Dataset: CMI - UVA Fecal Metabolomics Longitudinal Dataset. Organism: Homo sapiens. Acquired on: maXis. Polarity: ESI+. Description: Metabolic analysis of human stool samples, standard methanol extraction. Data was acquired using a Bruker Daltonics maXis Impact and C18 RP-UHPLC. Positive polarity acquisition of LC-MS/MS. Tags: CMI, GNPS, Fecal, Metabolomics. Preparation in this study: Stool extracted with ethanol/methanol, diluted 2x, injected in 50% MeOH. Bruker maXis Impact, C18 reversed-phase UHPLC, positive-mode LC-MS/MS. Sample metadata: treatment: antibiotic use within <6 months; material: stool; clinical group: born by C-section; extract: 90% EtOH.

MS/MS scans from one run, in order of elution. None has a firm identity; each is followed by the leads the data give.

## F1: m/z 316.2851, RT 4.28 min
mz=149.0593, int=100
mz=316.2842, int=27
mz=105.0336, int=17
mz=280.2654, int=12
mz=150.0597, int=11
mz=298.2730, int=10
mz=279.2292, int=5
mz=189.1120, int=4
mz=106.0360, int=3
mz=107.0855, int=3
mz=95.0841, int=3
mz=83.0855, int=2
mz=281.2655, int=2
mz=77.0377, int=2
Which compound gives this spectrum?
Best ion formula, uncertain: C18H38NO3+.

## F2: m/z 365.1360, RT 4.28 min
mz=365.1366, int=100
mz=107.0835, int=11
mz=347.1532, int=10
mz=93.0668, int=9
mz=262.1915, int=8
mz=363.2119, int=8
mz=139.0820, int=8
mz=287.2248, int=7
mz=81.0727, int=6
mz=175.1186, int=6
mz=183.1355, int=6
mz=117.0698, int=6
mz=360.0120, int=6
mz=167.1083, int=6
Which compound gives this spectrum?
Best ion formula, uncertain: C20H22NaO5+. A better scan would help confirm this.

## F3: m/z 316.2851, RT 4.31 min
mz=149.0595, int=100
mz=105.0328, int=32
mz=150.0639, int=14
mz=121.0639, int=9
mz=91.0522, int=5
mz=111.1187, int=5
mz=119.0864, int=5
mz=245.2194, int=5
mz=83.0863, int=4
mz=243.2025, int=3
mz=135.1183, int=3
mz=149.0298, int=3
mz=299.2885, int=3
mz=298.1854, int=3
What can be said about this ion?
Best ion formula, uncertain: C18H38NO3+.

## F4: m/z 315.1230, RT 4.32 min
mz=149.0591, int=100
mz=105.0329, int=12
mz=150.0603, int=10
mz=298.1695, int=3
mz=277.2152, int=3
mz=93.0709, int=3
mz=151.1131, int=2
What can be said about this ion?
Tentatively Diethylene glycol dibenzoate, O=C(OCCOCCOC(=O)c1ccccc1)c1ccccc1 or a related isomer (C18H18O5, [M+H]+). A better scan would help confirm this.
Peak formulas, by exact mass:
105.0329: C7H5O+
149.0591: C9H9O2+
Possible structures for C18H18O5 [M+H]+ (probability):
0.46 Diethylene glycol dibenzoate, O=C(OCCOCCOC(=O)c1ccccc1)c1ccccc1
0.54 something else

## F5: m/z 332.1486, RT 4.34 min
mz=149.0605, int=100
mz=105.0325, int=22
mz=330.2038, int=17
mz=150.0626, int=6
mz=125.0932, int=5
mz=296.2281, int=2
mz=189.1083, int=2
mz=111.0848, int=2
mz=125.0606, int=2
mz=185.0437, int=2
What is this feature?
Composition C18H22NO5+; not identified further. A better scan would help confirm this.

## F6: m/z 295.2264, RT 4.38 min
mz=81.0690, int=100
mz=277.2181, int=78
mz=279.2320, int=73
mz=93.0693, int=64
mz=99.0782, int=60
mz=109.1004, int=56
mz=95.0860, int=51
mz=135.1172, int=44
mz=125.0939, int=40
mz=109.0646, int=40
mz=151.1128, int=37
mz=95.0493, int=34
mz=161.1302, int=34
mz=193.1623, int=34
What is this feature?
Composition C18H31O3+; not identified further.

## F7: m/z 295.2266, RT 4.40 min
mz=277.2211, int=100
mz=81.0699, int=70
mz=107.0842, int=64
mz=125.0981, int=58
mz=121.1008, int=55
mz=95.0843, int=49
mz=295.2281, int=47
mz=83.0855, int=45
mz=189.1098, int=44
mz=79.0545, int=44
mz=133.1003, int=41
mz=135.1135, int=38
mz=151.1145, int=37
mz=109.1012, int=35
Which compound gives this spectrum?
Composition C18H31O3+; not identified further. Some main peaks are unassigned, so the spectrum may be mixed.

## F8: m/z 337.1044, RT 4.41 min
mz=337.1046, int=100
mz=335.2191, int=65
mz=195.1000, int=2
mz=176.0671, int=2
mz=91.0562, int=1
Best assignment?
Best ion formula, uncertain: C18H18NaO5+. Another ion of the same compound would help confirm this.

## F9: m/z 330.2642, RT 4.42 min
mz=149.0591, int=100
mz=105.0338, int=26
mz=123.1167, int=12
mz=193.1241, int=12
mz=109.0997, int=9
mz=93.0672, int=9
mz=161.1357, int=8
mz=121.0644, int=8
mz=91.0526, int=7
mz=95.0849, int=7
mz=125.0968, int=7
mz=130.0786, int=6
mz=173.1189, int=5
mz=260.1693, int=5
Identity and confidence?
Best ion formula, uncertain: C18H36NO4+.
Peak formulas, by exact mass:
95.0849: C7H11+
105.0338: C7H5O+
109.0997: C8H13+
121.0644: C8H9O+
123.1167: C9H15+
149.0591: C9H9O2+

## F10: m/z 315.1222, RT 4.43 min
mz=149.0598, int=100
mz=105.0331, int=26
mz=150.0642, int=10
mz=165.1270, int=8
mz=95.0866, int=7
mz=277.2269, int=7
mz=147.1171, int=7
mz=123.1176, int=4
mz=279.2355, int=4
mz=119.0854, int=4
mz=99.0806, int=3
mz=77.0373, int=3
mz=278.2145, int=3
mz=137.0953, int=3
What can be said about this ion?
[M+H]+ of C18H18O5, probably Diethylene glycol dibenzoate, O=C(OCCOCCOC(=O)c1ccccc1)c1ccccc1.
Peak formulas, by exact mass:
105.0331: C7H5O+ benzoyl
147.1171: C11H15+
149.0598: C9H9O2+ (piece *CCOC(=O)c1ccccc1)
Possible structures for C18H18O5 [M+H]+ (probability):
0.78 Diethylene glycol dibenzoate, O=C(OCCOCCOC(=O)c1ccccc1)c1ccccc1
0.22 something else

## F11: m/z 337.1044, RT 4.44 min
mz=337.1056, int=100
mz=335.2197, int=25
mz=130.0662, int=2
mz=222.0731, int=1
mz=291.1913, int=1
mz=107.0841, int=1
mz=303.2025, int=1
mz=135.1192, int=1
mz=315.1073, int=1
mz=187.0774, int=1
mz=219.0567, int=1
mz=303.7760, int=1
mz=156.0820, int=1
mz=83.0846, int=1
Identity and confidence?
Best ion formula, uncertain: C18H18NaO5+. Another ion of the same compound would help confirm this.

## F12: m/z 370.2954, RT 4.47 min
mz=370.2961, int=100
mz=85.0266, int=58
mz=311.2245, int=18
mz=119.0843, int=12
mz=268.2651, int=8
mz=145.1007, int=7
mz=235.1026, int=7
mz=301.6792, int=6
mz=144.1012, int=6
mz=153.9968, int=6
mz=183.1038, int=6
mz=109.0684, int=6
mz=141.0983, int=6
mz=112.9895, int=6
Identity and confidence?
Composition C21H40NO4+; not identified further.

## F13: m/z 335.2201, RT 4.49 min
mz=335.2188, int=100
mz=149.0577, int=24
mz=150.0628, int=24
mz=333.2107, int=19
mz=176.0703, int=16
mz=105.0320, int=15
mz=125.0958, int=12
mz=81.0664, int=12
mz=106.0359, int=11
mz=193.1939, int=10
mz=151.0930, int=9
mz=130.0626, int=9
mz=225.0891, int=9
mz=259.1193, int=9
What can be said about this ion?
Best ion formula, uncertain: C18H32NaO4+. A better scan would help confirm this.

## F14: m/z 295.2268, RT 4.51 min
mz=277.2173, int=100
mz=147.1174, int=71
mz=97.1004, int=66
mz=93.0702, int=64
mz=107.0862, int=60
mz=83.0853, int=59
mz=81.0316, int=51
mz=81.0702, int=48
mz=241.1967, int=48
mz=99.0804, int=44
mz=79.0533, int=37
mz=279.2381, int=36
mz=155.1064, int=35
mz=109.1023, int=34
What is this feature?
Composition C18H31O3+; not identified further. A better scan would help confirm this.

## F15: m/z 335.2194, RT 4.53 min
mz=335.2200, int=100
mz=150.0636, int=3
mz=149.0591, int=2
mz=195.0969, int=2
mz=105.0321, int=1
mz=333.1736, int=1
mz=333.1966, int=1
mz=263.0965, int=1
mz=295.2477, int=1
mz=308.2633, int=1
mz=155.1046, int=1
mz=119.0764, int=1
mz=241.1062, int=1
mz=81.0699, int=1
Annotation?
Best ion formula, uncertain: C18H32NaO4+.

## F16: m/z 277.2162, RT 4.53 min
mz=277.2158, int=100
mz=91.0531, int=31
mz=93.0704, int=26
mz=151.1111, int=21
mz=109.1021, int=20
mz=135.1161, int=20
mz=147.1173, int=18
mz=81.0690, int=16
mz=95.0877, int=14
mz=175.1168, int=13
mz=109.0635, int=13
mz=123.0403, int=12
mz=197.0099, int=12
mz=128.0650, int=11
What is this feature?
Composition C18H29O2+; not identified further.

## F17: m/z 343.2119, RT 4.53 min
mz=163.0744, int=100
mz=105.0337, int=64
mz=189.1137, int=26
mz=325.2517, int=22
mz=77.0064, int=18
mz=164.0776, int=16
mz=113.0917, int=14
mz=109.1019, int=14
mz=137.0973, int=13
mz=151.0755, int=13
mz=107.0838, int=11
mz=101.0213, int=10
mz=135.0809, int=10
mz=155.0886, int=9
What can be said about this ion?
Low-mass fragments fit 151.0755 C9H11O2+, 135.0809 C9H11O+. Formula: undetermined. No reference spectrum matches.

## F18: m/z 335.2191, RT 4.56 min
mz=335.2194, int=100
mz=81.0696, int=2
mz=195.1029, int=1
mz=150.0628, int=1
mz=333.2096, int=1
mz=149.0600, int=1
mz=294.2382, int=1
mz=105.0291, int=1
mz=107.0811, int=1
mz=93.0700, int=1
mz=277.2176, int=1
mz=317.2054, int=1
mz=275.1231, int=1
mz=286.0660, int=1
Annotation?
Best ion formula, uncertain: C18H32NaO4+. A better scan would help confirm this.

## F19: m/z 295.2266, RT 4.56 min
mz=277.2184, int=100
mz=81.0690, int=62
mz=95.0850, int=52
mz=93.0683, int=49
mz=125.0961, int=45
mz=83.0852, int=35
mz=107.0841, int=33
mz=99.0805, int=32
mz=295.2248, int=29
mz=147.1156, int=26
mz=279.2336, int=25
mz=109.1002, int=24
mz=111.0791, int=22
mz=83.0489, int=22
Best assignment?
Composition C18H31O3+; not identified further.
Peak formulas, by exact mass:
81.0690: C6H9+
83.0489: C5H7O+
83.0852: C6H11+
95.0850: C7H11+
99.0805: C6H11O+
107.0841: C8H11+
109.1002: C8H13+
111.0791: C7H11O+
125.0961: C8H13O+
147.1156: C11H15+
295.2248: C18H31O3+ precursor

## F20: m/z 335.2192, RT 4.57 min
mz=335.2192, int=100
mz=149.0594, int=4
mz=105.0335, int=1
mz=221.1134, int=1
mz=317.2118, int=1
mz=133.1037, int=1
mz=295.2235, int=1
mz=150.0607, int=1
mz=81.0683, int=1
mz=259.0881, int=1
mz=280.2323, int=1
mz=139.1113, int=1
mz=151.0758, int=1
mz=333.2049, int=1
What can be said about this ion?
Best ion formula, uncertain: C18H32NaO4+.
Peak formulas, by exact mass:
105.0335: C7H5O+
139.1113: C9H15O+
149.0594: C9H9O2+
151.0758: C9H11O2+
221.1134: C11H18NaO3+
335.2192: C18H32NaO4+ precursor

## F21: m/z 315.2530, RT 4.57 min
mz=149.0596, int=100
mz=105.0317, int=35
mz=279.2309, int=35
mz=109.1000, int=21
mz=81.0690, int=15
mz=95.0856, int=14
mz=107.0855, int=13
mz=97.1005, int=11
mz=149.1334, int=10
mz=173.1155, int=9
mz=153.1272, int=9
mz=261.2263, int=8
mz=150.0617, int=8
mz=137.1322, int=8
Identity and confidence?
Composition C18H35O4+; not identified further.

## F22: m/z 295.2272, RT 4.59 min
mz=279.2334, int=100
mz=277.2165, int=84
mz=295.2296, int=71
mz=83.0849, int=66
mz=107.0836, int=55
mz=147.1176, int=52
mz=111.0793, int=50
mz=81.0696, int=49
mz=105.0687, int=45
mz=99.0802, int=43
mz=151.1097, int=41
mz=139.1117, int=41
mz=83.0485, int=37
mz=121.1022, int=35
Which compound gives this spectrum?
Mass differences fit H2O to 277.2165. Low-mass fragments fit 139.1117 C9H15O+, 105.0687 C8H9+, 83.0849 C6H11+, 81.0696 C6H9+. Formula: undetermined. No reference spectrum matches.

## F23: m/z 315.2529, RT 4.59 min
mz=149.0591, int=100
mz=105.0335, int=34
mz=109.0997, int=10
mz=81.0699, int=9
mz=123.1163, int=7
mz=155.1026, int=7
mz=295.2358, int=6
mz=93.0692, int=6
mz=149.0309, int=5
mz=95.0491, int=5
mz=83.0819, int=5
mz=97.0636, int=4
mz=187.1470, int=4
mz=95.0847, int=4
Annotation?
Best ion formula, uncertain: C18H35O4+.

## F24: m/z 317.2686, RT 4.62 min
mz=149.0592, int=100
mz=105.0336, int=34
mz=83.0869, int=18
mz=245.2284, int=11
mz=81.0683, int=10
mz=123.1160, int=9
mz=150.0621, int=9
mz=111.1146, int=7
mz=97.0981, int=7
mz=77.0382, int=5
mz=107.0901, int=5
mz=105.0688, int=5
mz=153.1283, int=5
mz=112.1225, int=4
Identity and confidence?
Candidate ion formulas, none certain: C18H37O4+ (score 0.56, explains 48%). The first would be C18H36O4 as [M+H]+. Under C18H37O4+: fragment formulas: 123.1160 C9H15+, 105.0688 C8H9+, 77.0382 C6H5+. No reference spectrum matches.

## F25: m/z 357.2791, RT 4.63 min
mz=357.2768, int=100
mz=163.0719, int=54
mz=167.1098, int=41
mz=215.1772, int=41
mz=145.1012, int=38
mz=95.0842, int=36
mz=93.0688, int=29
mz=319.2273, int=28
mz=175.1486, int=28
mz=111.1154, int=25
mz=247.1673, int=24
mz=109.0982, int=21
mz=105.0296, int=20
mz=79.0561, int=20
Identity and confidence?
Best ion formula, uncertain: C24H37O2+. Some main peaks are unassigned, so the spectrum may be mixed.

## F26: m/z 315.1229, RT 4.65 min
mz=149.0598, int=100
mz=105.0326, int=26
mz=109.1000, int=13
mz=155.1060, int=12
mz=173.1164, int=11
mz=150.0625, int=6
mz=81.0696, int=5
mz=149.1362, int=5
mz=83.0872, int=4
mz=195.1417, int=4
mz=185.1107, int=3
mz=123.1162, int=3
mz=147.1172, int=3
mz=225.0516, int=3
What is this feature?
[M+H]+ of C18H18O5; best candidate, uncertain: Diethylene glycol dibenzoate, O=C(OCCOCCOC(=O)c1ccccc1)c1ccccc1.
Peak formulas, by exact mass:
81.0696: C6H9+
105.0326: C7H5O+
109.1000: C8H13+
149.0598: C9H9O2+
Possible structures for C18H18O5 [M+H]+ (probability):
0.60 Diethylene glycol dibenzoate, O=C(OCCOCCOC(=O)c1ccccc1)c1ccccc1
0.40 something else

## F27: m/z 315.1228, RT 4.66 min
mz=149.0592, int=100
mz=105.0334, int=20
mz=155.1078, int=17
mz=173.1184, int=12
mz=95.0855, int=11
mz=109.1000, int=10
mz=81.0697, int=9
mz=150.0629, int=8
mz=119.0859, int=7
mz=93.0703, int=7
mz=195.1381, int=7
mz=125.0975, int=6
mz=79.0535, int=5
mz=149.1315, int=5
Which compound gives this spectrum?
C18H19O5+; most likely C18H18O5 as [M+H]+. No structure assigned.
Peak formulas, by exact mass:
79.0535: C6H7+
81.0697: C6H9+
93.0703: C7H9+
95.0855: C7H11+
105.0334: C7H5O+
109.1000: C8H13+
119.0859: C9H11+
149.0592: C9H9O2+
Possible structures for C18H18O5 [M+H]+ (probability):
0.26 Diethylene glycol dibenzoate, O=C(OCCOCCOC(=O)c1ccccc1)c1ccccc1
0.74 something else

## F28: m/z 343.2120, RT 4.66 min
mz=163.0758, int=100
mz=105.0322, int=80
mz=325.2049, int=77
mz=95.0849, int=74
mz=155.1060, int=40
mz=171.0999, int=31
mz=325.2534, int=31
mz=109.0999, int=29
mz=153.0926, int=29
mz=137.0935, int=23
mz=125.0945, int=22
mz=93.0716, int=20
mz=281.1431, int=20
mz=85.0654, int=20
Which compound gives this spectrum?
[M+H]+ of C18H30O6; best candidate, uncertain: COC1COC(=O)CCCC(C)C(OC)COC(=O)CC=CC1C.

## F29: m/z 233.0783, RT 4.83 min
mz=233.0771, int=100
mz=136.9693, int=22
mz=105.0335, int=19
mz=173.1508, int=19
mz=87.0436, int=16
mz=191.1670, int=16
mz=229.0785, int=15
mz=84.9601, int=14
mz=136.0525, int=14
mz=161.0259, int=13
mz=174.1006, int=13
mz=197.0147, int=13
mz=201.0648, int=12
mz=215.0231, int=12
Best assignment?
Best ion formula, uncertain: C11H14NaO4+. A better scan would help confirm this.
